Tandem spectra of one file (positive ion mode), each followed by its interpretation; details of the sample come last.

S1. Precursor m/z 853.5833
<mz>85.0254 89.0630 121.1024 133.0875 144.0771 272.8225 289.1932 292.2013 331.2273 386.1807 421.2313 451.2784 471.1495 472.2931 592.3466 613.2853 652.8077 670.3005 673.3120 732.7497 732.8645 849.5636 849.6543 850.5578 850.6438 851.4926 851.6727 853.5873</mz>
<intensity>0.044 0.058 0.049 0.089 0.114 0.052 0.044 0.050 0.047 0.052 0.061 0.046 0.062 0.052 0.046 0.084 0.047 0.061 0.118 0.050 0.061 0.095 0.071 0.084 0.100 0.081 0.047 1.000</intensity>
Tentative composition C42H86NaO15+. This ion alone may not settle the call. Eluted at 366 s.

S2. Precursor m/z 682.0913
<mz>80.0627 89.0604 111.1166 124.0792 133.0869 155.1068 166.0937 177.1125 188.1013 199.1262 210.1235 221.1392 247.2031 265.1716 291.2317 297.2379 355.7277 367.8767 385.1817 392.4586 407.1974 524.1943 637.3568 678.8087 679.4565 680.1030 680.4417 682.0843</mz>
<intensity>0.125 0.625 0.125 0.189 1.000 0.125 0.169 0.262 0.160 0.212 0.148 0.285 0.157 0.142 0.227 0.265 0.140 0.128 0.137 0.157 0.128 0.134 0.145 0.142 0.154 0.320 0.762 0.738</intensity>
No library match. No confident formula. Fragments with one fitting formula: 155.1068 C9H15O2+, 111.1166 C8H15+, 89.0604 C4H9O2+. Eluted at 367 s.

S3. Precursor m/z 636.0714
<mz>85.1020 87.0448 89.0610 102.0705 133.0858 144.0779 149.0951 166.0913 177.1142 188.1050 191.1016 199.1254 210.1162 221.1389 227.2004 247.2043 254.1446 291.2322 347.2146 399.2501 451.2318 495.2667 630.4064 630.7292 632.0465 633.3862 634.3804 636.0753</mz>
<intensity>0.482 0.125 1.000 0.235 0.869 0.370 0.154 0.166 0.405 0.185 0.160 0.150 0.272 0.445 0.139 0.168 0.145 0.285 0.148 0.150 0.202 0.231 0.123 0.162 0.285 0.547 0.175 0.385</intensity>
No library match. No confident formula. Fragments with one fitting formula: 87.0448 C4H7O2+, 85.1020 C6H13+. Eluted at 368 s.

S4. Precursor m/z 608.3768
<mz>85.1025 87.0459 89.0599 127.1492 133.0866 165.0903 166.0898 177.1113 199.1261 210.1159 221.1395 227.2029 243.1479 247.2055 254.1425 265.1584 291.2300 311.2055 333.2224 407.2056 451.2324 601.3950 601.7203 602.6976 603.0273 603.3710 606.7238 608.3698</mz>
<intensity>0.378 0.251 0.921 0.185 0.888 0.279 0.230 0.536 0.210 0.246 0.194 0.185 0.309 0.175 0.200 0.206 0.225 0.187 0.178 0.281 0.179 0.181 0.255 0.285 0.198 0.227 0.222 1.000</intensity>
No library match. No confident formula. Fragments with one fitting formula: 133.0866 C6H13O3+, 89.0599 C4H9O2+. Eluted at 369 s.

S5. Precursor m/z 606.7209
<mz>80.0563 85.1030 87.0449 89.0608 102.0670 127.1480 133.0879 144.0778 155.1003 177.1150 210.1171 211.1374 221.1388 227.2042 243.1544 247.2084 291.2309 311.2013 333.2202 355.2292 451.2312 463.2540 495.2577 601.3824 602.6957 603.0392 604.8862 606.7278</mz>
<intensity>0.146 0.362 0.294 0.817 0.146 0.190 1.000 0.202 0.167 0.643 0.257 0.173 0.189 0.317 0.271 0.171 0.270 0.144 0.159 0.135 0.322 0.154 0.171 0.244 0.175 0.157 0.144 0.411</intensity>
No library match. No confident formula. Fragments with one fitting formula: 127.1480 C9H19+, 87.0449 C4H7O2+. Eluted at 369 s.

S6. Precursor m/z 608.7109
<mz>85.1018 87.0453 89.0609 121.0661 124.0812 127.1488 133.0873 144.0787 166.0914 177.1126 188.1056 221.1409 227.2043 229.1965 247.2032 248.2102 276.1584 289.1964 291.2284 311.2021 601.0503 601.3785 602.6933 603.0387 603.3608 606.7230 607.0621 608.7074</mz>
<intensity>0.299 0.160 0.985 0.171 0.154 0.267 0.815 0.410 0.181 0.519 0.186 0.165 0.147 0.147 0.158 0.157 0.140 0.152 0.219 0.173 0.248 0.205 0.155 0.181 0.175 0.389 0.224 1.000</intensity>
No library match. No confident formula. Fragments with one fitting formula: 127.1488 C9H19+, 85.1018 C6H13+. Eluted at 370 s.

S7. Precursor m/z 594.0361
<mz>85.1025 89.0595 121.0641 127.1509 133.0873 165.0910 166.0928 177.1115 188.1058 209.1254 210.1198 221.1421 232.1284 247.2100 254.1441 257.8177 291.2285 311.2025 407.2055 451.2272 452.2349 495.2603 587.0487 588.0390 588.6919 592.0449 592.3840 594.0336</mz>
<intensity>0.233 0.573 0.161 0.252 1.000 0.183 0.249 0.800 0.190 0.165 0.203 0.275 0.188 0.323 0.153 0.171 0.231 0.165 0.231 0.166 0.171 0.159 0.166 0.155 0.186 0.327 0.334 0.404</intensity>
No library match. No confident formula. Fragments with one fitting formula: 89.0595 C4H9O2+. Eluted at 370 s.

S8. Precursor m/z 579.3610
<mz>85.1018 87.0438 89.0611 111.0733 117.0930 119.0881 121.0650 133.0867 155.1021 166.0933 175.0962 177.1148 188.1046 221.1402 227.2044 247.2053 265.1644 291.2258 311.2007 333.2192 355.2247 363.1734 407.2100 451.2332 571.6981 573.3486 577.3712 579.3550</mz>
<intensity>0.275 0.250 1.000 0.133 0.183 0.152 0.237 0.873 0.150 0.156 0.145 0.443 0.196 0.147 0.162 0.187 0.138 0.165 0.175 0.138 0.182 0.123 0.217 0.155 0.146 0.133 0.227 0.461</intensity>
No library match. No confident formula. Fragments with one fitting formula: 121.0650 C8H9O+, 87.0438 C4H7O2+, 85.1018 C6H13+. Eluted at 370 s.

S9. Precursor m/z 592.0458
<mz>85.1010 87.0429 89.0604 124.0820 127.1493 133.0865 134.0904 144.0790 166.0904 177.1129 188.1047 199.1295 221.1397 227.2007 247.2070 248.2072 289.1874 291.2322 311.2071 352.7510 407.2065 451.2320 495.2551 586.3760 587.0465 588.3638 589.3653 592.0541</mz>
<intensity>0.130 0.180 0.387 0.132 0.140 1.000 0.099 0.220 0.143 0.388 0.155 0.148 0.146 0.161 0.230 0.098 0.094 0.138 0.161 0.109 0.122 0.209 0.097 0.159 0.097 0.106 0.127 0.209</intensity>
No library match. No confident formula. Fragments with one fitting formula: 133.0865 C6H13O3+, 89.0604 C4H9O2+, 87.0429 C4H7O2+, 85.1010 C6H13+. Eluted at 370 s.

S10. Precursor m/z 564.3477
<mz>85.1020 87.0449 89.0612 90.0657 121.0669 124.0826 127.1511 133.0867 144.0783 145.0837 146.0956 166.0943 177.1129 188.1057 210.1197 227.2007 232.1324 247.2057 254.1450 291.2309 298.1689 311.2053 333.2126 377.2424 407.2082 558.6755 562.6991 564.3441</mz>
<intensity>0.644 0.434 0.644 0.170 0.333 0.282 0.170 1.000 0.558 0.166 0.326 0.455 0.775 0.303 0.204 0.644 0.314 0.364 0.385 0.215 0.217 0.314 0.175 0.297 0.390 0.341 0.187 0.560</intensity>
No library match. No confident formula. Fragments with one fitting formula: 146.0956 C10H12N+, 87.0449 C4H7O2+, 85.1020 C6H13+. Eluted at 370 s.

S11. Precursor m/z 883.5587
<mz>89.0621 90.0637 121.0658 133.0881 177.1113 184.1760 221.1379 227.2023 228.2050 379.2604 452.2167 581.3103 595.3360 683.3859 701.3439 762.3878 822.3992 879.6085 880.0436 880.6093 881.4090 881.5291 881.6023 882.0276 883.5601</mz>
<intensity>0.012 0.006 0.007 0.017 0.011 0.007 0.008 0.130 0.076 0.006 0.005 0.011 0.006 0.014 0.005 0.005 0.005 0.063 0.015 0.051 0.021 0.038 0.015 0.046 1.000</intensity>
Tentative composition C42H84NaO17+. Eluted at 371 s.

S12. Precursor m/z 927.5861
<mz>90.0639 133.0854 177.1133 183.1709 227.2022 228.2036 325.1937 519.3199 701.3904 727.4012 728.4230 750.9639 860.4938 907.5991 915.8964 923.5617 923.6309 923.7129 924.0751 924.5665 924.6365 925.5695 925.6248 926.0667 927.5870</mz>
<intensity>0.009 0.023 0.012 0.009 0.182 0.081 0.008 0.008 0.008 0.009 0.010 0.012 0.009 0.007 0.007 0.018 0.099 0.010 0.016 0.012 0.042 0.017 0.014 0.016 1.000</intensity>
Tentative composition C44H88NaO18+. A better scan would help confirm this. Eluted at 371 s.

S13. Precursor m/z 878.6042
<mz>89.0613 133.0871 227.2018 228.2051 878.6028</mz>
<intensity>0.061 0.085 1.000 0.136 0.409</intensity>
Tentative composition C42H88NO17+. The call may need more than this one scan. Eluted at 372 s.

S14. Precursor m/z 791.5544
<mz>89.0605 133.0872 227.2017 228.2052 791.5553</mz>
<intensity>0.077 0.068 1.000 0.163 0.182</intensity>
Tentative composition C38H80NO15+. What was isolated is the M+1 isotope of that ion. Eluted at 373 s.

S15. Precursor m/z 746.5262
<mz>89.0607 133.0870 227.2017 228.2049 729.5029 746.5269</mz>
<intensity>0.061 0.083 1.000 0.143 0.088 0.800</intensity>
Tentative composition C36H76NO14+. A better scan would help confirm this. Eluted at 373 s.

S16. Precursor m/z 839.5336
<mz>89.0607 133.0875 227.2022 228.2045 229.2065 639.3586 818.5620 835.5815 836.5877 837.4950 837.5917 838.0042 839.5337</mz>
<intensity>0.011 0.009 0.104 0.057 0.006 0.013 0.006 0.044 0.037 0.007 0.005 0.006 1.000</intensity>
Tentative composition C40H80NaO16+. This ion alone may not settle the call. Eluted at 373 s.

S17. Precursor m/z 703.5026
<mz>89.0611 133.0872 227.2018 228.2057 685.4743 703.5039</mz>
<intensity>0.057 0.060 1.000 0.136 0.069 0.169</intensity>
Tentative composition C34H72NO13+. What was isolated is the M+1 isotope of that ion. Eluted at 374 s.

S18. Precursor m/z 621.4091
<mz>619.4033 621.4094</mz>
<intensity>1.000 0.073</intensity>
C30H60NaO11+; most likely C30H60O11 as [M+Na]+. No structure assigned. What was isolated is the M+2 isotope of that ion. (p = 0.77). Eluted at 375 s.

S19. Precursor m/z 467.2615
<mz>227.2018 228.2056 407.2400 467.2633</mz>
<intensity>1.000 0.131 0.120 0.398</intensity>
Tentative composition C23H40NaO8+. A better scan would help confirm this. Eluted at 382 s.

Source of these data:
Sample origin: Homo sapiens
Mass spectrometer: maXis
Study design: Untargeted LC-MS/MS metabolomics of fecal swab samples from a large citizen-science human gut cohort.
Material: feces
Clinical group: unhealthy (not otherwise specified)
Extract: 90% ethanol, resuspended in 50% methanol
Data set: AmericanGut3K dataset
MassIVE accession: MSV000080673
